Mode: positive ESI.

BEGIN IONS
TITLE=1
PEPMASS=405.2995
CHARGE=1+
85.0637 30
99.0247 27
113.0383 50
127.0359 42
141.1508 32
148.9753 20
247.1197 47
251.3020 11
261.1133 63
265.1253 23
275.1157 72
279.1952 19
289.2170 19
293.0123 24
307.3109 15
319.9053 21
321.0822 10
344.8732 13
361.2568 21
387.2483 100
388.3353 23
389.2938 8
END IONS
Ion formula probably C25H41O4+. A better scan would help confirm this. Some main peaks are unassigned, so the spectrum may be mixed. Elutes at 34.4 min.

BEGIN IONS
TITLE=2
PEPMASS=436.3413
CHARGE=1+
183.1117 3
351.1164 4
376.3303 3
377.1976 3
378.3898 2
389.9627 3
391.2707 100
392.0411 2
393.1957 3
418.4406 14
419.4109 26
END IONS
Ion formula probably C26H46NO4+. A better scan would help confirm this. Elutes at 34.4 min.

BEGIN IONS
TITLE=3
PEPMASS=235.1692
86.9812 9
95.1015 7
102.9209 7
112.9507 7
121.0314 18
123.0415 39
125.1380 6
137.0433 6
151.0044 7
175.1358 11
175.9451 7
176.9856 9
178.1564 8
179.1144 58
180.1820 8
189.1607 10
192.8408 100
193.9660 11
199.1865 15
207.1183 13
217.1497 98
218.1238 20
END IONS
Ion formula probably C15H23O2+. A better scan would help confirm this. Elutes at 34.4 min.

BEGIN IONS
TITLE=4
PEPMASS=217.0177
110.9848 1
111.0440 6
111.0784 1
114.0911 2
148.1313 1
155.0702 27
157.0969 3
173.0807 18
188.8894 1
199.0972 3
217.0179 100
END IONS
Fragments with one fitting formula: 111.0440 C6H7O2+. Formula: undetermined. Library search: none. Elutes at 34.5 min.

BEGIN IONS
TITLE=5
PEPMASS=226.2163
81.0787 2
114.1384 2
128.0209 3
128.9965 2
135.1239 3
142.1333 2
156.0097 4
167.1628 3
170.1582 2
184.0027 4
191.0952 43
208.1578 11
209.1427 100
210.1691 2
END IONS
Ion formula C14H28NO+; adduct and structure open. A better scan would help confirm this. Some main peaks are unassigned, so the spectrum may be mixed. Elutes at 34.5 min.

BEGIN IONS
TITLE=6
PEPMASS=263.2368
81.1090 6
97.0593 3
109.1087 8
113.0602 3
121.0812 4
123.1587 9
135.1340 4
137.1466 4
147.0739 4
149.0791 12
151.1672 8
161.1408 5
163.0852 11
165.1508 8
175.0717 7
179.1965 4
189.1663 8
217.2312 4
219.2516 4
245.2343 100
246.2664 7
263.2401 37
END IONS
Ion formula C18H31O+; adduct and structure open. A better scan would help confirm this. Some main peaks are unassigned, so the spectrum may be mixed. Elutes at 34.7 min.

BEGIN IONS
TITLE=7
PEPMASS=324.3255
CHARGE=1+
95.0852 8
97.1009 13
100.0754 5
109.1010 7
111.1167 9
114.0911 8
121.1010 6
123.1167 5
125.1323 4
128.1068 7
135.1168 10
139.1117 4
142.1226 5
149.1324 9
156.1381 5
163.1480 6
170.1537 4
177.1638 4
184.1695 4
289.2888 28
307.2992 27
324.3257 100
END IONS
Ion C21H42NO+, likely [M+H]+ of C21H41NO; structure open. Likely class: Fatty Acyls. Elutes at 34.7 min.
Fragment ions: 95.0852 C7H11+ | 97.1009 C7H13+ | 100.0754 C5H10NO+ | 109.1010 C8H13+ | 111.1167 C8H15+ | 114.0911 C6H12NO+ | 121.1010 C9H13+ | 123.1167 C9H15+ | 125.1323 C9H17+ | 128.1068 C7H14NO+ | 135.1168 C10H15+ | 139.1117 C9H15O+ | 142.1226 C8H16NO+ | 149.1324 C11H17+ | 156.1381 C9H18NO+ | 163.1480 C12H19+ | 170.1537 C10H20NO+ | 177.1638 C13H21+ | 184.1695 C11H22NO+ | 289.2888 C21H37+ | 307.2992 C21H39O+ | 324.3257 C21H42NO+ (precursor)

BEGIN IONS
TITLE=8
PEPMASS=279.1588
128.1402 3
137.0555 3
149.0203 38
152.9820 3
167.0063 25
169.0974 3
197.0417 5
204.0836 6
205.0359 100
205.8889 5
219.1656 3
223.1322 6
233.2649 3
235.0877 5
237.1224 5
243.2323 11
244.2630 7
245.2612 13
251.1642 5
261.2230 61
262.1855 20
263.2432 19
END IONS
Ion formula C16H23O4+; adduct and structure open. A better scan would help confirm this. Some main peaks are unassigned, so the spectrum may be mixed. Elutes at 34.8 min.

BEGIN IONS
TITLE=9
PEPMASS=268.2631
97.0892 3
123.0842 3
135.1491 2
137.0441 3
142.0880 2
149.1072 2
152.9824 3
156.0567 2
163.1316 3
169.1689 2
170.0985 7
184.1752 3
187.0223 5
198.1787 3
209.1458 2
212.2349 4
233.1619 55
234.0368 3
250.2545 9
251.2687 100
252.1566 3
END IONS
Ion formula C17H34NO+; adduct and structure open. A better scan would help confirm this. Some main peaks are unassigned, so the spectrum may be mixed. Elutes at 34.8 min.

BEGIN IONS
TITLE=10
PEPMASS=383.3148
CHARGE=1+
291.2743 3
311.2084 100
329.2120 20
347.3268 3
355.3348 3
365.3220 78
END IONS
Ion formula C23H43O4+; adduct and structure open. A better scan would help confirm this. Some main peaks are unassigned, so the spectrum may be mixed. Elutes at 35.1 min.

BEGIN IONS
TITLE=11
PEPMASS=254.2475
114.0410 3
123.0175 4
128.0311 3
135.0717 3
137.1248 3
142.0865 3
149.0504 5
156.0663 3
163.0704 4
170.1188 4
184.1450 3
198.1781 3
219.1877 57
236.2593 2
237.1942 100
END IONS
Ion formula C16H32NO+; adduct and structure open. A better scan would help confirm this. Some main peaks are unassigned, so the spectrum may be mixed. Elutes at 35.2 min.

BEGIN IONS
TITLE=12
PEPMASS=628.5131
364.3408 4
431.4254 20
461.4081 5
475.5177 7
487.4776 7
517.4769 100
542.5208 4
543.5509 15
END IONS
Reads as inorganic or metal-containing ion. A better scan would help confirm this. Elutes at 35.3 min.

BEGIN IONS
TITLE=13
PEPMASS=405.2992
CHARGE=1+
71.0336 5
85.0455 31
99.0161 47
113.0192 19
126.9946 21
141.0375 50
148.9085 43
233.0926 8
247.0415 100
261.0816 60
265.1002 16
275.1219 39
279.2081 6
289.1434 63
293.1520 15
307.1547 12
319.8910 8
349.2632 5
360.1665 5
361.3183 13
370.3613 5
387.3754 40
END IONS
Ion formula probably C25H41O4+. A better scan would help confirm this. Some main peaks are unassigned, so the spectrum may be mixed. Elutes at 35.4 min.

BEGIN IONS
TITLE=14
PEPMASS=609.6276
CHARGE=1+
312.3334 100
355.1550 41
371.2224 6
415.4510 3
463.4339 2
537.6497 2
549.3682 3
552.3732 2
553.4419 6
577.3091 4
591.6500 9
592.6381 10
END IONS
Reads as siloxane background ion. A better scan would help confirm this. Elutes at 35.4 min.

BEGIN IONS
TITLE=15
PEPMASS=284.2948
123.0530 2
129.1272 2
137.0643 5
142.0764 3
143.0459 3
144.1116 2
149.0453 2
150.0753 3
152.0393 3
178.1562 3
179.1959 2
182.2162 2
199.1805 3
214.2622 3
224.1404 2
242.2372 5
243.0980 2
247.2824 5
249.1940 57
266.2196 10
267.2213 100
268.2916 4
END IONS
Ion formula probably C18H38NO+. A better scan would help confirm this. Elutes at 35.4 min.

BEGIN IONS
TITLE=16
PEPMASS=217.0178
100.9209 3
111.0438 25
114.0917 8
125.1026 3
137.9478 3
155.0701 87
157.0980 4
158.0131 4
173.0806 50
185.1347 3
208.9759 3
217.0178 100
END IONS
Fragments with one fitting formula: 111.0438 C6H7O2+. Formula: undetermined. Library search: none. Elutes at 35.5 min.

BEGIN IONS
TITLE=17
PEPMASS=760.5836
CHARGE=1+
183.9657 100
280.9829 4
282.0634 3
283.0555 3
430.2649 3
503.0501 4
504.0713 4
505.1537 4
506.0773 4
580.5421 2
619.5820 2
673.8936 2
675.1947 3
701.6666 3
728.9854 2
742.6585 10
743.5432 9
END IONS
Ion formula probably C42H83NO8P+. A better scan would help confirm this. Elutes at 35.7 min.

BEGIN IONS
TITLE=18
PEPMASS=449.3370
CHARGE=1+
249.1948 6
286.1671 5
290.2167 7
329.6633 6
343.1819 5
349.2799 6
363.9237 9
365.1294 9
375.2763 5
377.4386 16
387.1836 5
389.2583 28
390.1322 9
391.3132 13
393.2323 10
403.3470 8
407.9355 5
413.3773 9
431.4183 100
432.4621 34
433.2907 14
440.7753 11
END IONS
Ion formula probably C26H45N2O4+. A better scan would help confirm this. Elutes at 35.8 min.

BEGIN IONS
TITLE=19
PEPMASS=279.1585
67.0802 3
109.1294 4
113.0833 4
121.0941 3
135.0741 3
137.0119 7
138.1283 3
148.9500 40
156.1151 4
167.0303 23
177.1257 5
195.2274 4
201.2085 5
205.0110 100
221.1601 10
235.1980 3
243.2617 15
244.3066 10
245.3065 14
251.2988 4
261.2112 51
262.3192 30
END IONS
Ion formula probably C16H23O4+. Some main peaks are unassigned, so the spectrum may be mixed. Elutes at 35.9 min.

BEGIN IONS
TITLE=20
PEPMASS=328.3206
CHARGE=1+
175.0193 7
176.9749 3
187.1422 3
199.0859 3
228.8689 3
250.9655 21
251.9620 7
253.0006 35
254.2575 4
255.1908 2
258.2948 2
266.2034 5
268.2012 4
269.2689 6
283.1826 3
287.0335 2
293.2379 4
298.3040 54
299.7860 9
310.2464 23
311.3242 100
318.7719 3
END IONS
Ion formula probably C20H42NO2+. Some main peaks are unassigned, so the spectrum may be mixed. Elutes at 35.9 min.

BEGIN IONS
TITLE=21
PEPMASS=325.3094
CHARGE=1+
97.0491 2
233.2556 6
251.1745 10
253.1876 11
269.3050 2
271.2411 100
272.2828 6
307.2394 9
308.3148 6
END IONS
Ion formula C21H41O2+; adduct and structure open. A better scan would help confirm this. Elutes at 36.0 min.

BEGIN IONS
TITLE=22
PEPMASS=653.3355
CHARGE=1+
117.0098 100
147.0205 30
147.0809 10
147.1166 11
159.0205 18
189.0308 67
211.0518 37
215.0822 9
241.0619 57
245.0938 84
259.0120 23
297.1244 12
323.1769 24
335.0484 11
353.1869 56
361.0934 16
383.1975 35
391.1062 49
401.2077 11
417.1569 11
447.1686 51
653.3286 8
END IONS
Ion formula probably C34H55O8P2+. Elutes at 36.0 min.
Fragment ions: 147.0205 C5H8O3P+ | 147.0809 C10H11O+ | 147.1166 C11H15+ | 159.0205 C6H8O3P+ | 189.0308 C7H10O4P+ | 211.0518 C10H12O3P+ | 215.0822 C10H16O3P+ | 241.0619 C11H14O4P+ | 245.0938 C11H18O4P+ | 259.0120 C6H13O7P2+ | 297.1244 C15H22O4P+ | 323.1769 C18H28O3P+ | 353.1869 C19H30O4P+ | 383.1975 C20H32O5P+ | 391.1062 C16H25O7P2+ | 417.1569 C19H31O6P2+ | 447.1686 C20H33O7P2+ | 653.3286 C34H55O8P2+ (precursor)

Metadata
Organism: Homo sapiens
Acquired on: LTQ Orbitrap Velos
Treatment: MERS-CoV delta35 mutant infection
Time: 12 hours
Material: Calu-3 2B4 cells
Method: lipidomics, positive mode
Project: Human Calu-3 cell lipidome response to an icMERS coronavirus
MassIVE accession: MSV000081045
